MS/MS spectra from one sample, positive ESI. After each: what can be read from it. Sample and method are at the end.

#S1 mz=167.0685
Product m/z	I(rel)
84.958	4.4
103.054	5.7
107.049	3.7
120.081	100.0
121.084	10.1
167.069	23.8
Small ions: 103.054 C8H7+. Retention 34 s.

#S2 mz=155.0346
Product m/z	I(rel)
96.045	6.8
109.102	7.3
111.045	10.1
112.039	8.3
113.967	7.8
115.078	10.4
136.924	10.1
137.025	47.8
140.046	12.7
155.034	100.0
Composition C7H7O4+; not identified further. A better scan would help confirm this. Retention 37 s.

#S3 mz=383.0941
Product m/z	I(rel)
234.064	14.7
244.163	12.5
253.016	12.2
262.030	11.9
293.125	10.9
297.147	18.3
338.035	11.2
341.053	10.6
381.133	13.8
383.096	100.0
Ion formula probably C15H20NaO10+. A better scan would help confirm this. Retention 41 s.

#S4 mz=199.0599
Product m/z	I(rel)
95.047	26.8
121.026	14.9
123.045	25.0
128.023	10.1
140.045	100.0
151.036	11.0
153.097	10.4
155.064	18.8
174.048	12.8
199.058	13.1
Likely formula C9H10O5 ([M+H]+, ion C9H11O5+). Much of the strong signal is not assigned to this ion. Retention 43 s.

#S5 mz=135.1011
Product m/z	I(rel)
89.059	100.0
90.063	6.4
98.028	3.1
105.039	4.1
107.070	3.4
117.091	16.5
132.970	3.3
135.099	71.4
Mass differences fit H2O to 117.091, C2H6O to 89.059. Formula candidates: C6H15O3+ (55% of fragment height). If right, neutral C6H14O3, [M+H]+. Under C6H15O3+: assigned ions: 117.091 C6H13O2+, 89.059 C4H9O2+. Retention 44 s.

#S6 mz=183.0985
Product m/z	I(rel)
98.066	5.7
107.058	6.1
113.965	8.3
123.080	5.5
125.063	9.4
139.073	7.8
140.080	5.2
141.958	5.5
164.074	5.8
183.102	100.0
Reads as inorganic or metal-containing ion. A better scan would help confirm this. Retention 45 s.

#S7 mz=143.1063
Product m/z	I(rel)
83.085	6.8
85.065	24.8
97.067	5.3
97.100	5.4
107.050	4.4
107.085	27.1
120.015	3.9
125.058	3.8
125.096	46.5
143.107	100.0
Likely formula C8H14O2 ([M+H]+, ion C8H15O2+). A better scan would help confirm this. Retention 46 s.
Peak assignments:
- 83.085 C6H11+ (C2H4O2 lost)
- 85.065 C5H9O+ (C3H6O lost)
- 107.085 C8H11+ (2 H2O lost)
- 125.096 C8H13O+ (H2O lost)
- 143.107 precursor

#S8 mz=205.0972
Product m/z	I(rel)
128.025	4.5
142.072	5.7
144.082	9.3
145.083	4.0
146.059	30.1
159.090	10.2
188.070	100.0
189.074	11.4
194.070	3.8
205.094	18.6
[M+H]+ of C11H12N2O2, probably Tryptophan, NC(Cc1c[nH]c2ccccc12)C(=O)O. A better scan would help confirm this. Retention 48 s.
Peak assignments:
- 188.070 C11H10NO2+ (NH3 lost)
Structure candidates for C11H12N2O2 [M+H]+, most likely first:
- 0.72 Tryptophan, NC(Cc1c[nH]c2ccccc12)C(=O)O
- 0.28 not listed

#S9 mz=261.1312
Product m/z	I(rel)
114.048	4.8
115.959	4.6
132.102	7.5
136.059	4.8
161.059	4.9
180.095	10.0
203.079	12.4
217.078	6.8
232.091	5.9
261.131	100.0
Composition C10H22NaO6+; not identified further. Another ion of the same compound would help confirm this. Retention 56 s.

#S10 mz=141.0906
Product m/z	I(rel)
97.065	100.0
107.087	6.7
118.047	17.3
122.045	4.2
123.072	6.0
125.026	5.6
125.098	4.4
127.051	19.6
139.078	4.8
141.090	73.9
Composition C8H13O2+; not identified further. A better scan would help confirm this. Retention 57 s.
Peak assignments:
- 97.065 C6H9O+ (C2H4O lost)
- 141.090 precursor

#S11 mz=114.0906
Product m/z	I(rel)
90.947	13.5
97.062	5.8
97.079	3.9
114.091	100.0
Reads as inorganic or metal-containing ion. A better scan would help confirm this. Retention 58 s.

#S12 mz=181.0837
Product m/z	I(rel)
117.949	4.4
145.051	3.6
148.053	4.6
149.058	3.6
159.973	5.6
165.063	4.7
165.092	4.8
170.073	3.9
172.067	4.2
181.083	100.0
Ion formula probably C8H14NaO3+. A better scan would help confirm this. Retention 59 s.

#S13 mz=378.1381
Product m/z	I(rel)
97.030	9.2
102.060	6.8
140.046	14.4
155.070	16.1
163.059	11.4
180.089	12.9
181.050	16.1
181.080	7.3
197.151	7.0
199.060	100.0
Ion formula probably C15H24NO10+. Retention 59 s.
Peak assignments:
- 140.046 C7H8O3+•
- 155.070 C8H11O3+
- 181.050 C9H9O4+
- 199.060 C9H11O5+

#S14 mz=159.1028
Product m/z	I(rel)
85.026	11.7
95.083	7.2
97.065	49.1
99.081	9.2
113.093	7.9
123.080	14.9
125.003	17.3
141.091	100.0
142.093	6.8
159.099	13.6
Small ions: 99.081 C6H11O+, 97.065 C6H9O+. Retention 62 s.

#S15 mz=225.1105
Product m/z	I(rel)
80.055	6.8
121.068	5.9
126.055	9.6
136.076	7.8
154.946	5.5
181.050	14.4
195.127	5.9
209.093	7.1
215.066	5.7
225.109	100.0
Ion formula probably C10H18NaO4+. A better scan would help confirm this. Retention 65 s.

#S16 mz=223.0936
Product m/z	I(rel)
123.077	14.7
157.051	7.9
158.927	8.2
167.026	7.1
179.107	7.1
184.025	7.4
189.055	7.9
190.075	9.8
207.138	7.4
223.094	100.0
Ion formula probably C10H16NaO4+. Retention 70 s.

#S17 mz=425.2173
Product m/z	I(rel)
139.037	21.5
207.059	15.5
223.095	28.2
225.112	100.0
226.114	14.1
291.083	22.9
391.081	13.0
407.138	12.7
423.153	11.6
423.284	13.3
Ion formula probably C23H29N4O4+. A better scan would help confirm this. Retention 74 s.
Peak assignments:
- 139.037 C5H5N3O2+•
- 223.095 C10H13N3O3+•
- 225.112 C12H17O4+

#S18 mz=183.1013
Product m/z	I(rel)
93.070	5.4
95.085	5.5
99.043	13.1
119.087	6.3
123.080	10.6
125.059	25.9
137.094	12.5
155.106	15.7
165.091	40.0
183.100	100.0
Composition C10H15O3+; not identified further. A better scan would help confirm this. Retention 79 s.
Peak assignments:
- 93.070 C7H9+ (C3H6O3 lost)
- 95.085 C7H11+ (C3H4O3 lost)
- 99.043 C5H7O2+ (C5H8O lost)
- 123.080 C8H11O+ (C2H4O2 lost)
- 125.059 C7H9O2+ (C3H6O lost)
- 155.106 C9H15O2+ (CO lost)
- 165.091 C10H13O2+ (H2O lost)
- 183.100 precursor

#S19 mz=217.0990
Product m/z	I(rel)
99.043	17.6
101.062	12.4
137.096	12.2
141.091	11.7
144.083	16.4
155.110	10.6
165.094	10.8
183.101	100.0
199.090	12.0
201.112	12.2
Small ions: 141.091 C8H13O2+, 137.096 C9H13O+. Formula candidates: C10H18O3P+ (47% of fragment height). Retention 79 s.

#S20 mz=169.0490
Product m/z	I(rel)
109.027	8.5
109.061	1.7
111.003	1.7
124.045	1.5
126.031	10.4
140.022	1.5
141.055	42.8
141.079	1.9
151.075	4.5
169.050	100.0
Likely formula C8H8O4 ([M+H]+, ion C8H9O4+). A better scan would help confirm this. Retention 88 s.
Peak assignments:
- 109.027 C6H5O2+ (C2H4O2 lost)
- 126.031 C6H6O3+•
- 141.055 C7H9O3+ (CO lost)
- 169.050 precursor
Structure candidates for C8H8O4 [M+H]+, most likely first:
- 0.23 2,6-Dimethoxyquinone, COC1=CC(=O)C=C(OC)C1=O
- 0.07 Citreopyrone C, COc1cc(=O)oc(C=O)c1C
- 0.03 (4-hydroxy-3-methoxyphenyl) formate, COc1cc(OC=O)ccc1O
- 0.67 not listed

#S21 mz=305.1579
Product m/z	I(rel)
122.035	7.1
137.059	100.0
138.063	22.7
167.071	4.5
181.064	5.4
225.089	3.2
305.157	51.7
Tentatively Hexaethylene glycol, OCCOCCOCCOCCOCCOCCO or a related isomer (C12H26O7, [M+Na]+). Another ion of the same compound would help confirm this. Retention 101 s.
Peak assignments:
- 137.059 C8H9O2+
- 167.071 C9H11O3+
- 305.157 precursor

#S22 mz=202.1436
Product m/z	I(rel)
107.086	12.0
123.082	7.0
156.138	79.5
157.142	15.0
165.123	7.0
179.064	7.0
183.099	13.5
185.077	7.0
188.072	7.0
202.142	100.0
Mass differences fit CH2O2 to 156.138. Formula candidates: C10H20NO3+ (29% of fragment height). If right, neutral C10H19NO3, [M+H]+. Under C10H20NO3+: main product ions: 156.138 C9H18NO+, 107.086 C8H11+. Retention 102 s.

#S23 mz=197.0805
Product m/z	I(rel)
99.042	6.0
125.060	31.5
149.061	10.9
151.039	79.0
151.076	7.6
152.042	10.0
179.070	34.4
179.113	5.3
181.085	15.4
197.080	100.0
Likely formula C10H12O4 ([M+H]+, ion C10H13O4+). A better scan would help confirm this. Retention 110 s.
Peak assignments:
- 125.060 C7H9O2+ (C3H4O2 lost)
- 151.039 C8H7O3+ (C2H6O lost)
- 151.076 C9H11O2+ (CH2O2 lost)
- 179.070 C10H11O3+ (H2O lost)
- 197.080 precursor
Structure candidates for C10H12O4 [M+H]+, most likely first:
- 0.31 beta-Hydroxypropiovanillone, COc1cc(C(=O)CCO)ccc1O
- 0.07 Ethyl vanillate, CCOC(=O)c1ccc(O)c(OC)c1
- 0.03 2,4'-dihydroxy-3'-methoxypropiophenone, COc1cc(C(=O)C(C)O)ccc1O
- 0.59 not listed

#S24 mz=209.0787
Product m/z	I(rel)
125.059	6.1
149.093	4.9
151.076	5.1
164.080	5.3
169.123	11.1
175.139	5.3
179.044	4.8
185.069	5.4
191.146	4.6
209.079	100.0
Ion formula probably C9H14NaO4+. A better scan would help confirm this. Retention 110 s.

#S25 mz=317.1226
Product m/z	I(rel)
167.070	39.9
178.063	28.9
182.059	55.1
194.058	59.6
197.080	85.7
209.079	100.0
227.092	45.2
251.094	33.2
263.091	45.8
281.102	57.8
Composition C14H21O8+; not identified further. A better scan would help confirm this. Retention 114 s.

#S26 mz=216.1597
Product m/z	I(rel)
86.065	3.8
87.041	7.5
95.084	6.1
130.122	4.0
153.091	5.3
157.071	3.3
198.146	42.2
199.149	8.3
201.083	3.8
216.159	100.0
Ion formula probably C11H22NO3+. Retention 118 s.

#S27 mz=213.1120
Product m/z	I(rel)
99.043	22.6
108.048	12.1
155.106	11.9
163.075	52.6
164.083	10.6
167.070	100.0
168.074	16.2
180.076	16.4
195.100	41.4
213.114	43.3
Likely formula C11H16O4 ([M+H]+, ion C11H17O4+). Retention 118 s.
Peak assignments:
- 155.106 C9H15O2+ (C2H2O2 lost)
- 163.075 C10H11O2+ (CH6O2 lost)
- 164.083 C10H12O2+•
- 167.070 C9H11O3+ (C2H6O lost)
- 213.114 precursor
Structure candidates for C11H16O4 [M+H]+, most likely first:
- 0.31 4-(3-hydroxypropyl)-2,6-dimethoxyphenol, COc1cc(CCCO)cc(OC)c1O
- 0.09 5-(3-Hydroxypropyl)-2,3-dimethoxyphenol, COc1cc(CCCO)cc(O)c1OC
- 0.03 3-(2-hydroxypropyl)-4,5-dimethoxyphenol, COc1cc(O)cc(CC(C)O)c1OC
- 0.57 not listed

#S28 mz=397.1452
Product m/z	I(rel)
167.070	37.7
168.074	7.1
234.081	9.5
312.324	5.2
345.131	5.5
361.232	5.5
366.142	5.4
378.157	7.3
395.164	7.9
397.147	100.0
Ion formula probably C17H26NaO9+. A better scan would help confirm this. Retention 119 s.

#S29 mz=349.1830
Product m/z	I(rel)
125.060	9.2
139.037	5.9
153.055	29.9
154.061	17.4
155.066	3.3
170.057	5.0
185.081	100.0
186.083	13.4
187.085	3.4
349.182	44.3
[M+Na]+ of C14H30O8; best candidate, uncertain: heptaethylene glycol, OCCOCCOCCOCCOCCOCCOCCO. Another ion of the same compound would help confirm this. Retention 121 s.
Peak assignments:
- 125.060 C7H9O2+
- 153.055 C8H9O3+
- 185.081 C9H13O4+
- 349.182 precursor

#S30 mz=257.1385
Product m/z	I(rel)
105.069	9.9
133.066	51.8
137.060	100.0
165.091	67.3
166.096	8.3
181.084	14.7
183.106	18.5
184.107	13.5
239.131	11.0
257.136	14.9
Composition C13H21O5+; not identified further. A better scan would help confirm this. Retention 121 s.
Peak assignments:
- 137.060 C8H9O2+
- 165.091 C10H13O2+ (C3H8O3 lost)
- 257.136 precursor

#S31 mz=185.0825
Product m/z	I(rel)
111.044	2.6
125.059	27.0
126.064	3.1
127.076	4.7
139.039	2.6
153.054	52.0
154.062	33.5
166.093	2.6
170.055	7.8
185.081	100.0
Small ions: 139.039 C7H7O3+, 127.076 C7H11O2+. Retention 121 s.

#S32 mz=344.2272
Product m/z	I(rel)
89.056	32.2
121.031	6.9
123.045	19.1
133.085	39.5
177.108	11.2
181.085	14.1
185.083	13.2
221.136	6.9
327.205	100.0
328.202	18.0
Ion formula probably C14H34NO8+. A better scan would help confirm this. Retention 124 s.

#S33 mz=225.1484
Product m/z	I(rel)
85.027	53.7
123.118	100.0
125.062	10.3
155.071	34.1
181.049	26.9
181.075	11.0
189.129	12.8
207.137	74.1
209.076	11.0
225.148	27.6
Likely formula C13H20O3 ([M+H]+, ion C13H21O3+). A better scan would help confirm this. Retention 126 s.
Peak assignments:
- 85.027 C4H5O2+
- 123.118 C9H15+
- 207.137 C13H19O2+ (H2O lost)
- 225.148 precursor

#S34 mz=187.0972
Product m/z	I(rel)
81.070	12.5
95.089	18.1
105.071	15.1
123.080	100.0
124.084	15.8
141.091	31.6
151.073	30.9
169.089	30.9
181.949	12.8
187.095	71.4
Likely formula C9H14O4 ([M+H]+, ion C9H15O4+). A better scan would help confirm this. Retention 128 s.
Peak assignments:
- 81.070 C6H9+
- 123.080 C8H11O+ (CH2O2 + H2O lost)
- 141.091 C8H13O2+ (CH2O2 lost)
- 187.095 precursor
